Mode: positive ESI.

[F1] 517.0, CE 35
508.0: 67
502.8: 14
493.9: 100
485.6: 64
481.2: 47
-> Likely inorganic or metal-containing ion. The spectrum may be mixed. Retention 43.3 min.

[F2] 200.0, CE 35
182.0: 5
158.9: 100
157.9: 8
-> Likely inorganic or metal-containing ion. Retention 43.0 min.

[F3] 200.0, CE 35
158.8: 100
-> Likely inorganic or metal-containing ion. The spectrum may be mixed. Retention 42.6 min.

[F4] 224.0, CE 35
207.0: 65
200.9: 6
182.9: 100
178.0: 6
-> Likely inorganic or metal-containing ion. The spectrum may be mixed. Retention 42.9 min.

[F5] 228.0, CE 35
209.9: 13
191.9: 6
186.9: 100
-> Likely inorganic or metal-containing ion. Retention 43.4 min.

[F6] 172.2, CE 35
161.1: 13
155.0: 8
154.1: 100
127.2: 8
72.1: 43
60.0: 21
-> Ion formula probably C10H22NO+. Retention 43.0 min.

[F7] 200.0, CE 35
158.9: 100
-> Likely inorganic or metal-containing ion. The spectrum may be mixed. Retention 43.0 min.

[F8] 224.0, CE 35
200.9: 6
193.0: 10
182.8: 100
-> Likely inorganic or metal-containing ion. The spectrum may be mixed. Retention 42.9 min.

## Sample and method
MS platform: LTQ-FT (Thermo Fisher Scientific)
Run details: blank or medium control
Dataset: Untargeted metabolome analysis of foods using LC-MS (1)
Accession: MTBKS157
